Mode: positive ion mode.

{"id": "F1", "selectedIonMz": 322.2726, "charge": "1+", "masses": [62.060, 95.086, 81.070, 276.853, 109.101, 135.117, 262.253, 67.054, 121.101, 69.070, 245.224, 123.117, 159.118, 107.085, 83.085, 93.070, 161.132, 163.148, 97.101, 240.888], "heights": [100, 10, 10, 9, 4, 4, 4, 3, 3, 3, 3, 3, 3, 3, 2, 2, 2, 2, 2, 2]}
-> C20H36NO2+; most likely C20H35NO2 as [M+H]+. No structure assigned. Likely class: Organonitrogen compounds. Confidence 0.84. RT 7.4 min.
Assigned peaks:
  62.060 C2H8NO+
  81.070 C6H9+
  95.086 C7H11+
  109.101 C8H13+
  135.117 C10H15+

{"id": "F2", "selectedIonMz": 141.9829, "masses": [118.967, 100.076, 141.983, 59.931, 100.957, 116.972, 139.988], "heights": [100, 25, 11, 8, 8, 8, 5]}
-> Reads as inorganic or metal-containing ion. Confidence 0.80. RT 7.6 min.

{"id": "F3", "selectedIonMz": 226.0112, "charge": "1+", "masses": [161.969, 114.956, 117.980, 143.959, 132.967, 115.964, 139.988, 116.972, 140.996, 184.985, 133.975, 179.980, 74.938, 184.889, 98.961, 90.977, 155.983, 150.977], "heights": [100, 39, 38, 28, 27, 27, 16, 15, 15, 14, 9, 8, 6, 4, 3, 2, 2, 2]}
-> Reads as inorganic or metal-containing ion. Confidence 0.80. RT 7.5 min.

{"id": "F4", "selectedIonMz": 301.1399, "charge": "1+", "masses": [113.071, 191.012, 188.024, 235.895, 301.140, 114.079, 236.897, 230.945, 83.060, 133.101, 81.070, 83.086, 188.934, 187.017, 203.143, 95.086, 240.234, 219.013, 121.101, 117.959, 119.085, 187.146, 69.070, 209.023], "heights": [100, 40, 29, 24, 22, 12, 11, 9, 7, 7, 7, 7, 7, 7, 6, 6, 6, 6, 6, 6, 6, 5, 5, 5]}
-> Tentative composition C16H22NaO4+. Another ion of the same compound would help confirm this. Some main peaks are unassigned, so the spectrum may be mixed. RT 7.6 min.

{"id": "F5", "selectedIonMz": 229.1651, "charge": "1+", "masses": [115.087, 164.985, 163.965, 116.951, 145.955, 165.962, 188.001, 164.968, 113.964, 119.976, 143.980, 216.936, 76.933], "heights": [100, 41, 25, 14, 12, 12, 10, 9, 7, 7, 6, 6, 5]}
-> Ion formula C10H21N4O2+; adduct and structure open. RT 7.5 min.

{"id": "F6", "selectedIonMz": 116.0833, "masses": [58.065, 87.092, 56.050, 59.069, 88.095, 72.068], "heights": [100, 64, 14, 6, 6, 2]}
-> Low-mass fragments fit 58.065 C3H8N+, 56.050 C3H6N+. RT 7.6 min.

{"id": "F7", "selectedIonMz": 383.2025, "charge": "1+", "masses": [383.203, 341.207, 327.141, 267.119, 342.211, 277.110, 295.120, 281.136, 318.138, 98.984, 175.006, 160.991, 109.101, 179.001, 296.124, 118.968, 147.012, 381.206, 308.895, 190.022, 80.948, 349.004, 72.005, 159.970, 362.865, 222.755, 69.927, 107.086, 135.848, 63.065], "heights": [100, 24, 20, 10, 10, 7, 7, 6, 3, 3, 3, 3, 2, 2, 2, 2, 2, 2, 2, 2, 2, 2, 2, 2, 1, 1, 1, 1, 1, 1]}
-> Ion formula C18H32NaO7+; adduct and structure open. RT 7.6 min.

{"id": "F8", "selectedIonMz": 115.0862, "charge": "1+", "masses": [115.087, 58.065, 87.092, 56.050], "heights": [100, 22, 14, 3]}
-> Tentatively 1,3-Dimethyl-2-imidazolidinone, CN1CCN(C)C1=O (C5H10N2O, [M+H]+). Confidence 0.68. RT 7.6 min.
Assigned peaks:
  56.050 C3H6N+ (loss of C2H5NO)
  58.065 C3H8N+ (loss of C2H3NO)
  87.092 C4H11N2+ (loss of CO)
  115.087 C5H11N2O+ precursor
Chance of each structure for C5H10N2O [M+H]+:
  1,3-Dimethyl-2-imidazolidinone, CN1CCN(C)C1=O, p=68%
  1-methylpiperazin-2-one, CN1CCNCC1=O, p=7%
  none of these, p=25%

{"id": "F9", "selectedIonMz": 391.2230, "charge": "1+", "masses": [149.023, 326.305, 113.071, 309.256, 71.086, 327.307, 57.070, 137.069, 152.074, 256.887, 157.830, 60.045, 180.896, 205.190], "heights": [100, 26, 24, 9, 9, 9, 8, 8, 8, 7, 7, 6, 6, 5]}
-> Ion formula C21H36KO4+; adduct and structure open. Another ion of the same compound would help confirm this. RT 7.4 min.

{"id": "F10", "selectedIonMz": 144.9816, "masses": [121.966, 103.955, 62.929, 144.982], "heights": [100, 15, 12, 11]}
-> Reads as inorganic or metal-containing ion. Confidence 0.80. RT 7.5 min.

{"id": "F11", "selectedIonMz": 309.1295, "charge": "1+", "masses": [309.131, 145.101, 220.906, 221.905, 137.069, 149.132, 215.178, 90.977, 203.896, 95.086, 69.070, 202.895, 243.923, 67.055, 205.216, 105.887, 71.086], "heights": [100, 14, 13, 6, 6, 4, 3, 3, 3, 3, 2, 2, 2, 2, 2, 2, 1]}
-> Tentative composition C14H22NaO6+. This spectrum alone may not be enough to confirm it. RT 7.4 min.

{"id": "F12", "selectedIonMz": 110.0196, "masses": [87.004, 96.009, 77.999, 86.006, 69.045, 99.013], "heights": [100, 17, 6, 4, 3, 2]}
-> Probably not a sample metabolite as such: magnesium adduct ion, MgC2H4N3O+. A better scan would help confirm this. Confidence 0.90. RT 7.5 min.

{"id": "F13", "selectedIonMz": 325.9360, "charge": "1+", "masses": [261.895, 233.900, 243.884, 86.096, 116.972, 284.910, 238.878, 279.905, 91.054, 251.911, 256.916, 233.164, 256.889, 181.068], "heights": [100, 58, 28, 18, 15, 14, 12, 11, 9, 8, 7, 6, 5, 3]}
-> Reads as inorganic or metal-containing ion. Confidence 0.80. RT 7.4 min.

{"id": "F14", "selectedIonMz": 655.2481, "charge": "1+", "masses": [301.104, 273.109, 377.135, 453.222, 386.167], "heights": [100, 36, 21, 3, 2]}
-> No confident match or formula. RT 7.4 min.

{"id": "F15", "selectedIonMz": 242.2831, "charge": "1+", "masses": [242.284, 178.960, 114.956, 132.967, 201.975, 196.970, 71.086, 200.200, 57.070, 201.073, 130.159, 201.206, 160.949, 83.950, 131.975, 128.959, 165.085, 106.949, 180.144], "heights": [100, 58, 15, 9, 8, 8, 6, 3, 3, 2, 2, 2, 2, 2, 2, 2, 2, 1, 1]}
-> Low-mass fragments fit 71.086 C5H11+, 57.070 C4H9+. RT 7.6 min.

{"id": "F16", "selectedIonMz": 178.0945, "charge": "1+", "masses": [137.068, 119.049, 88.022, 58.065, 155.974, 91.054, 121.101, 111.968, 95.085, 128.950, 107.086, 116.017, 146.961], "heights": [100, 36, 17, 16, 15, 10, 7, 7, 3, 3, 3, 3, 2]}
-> Low-mass fragments fit 58.065 C3H8N+. RT 7.6 min.

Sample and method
Organism: Pan troglodytes
MS platform: Q Exactive
Extract: 50% methanol
Material: feces
Method: LC-MS/MS, Q Exactive, DDA
Data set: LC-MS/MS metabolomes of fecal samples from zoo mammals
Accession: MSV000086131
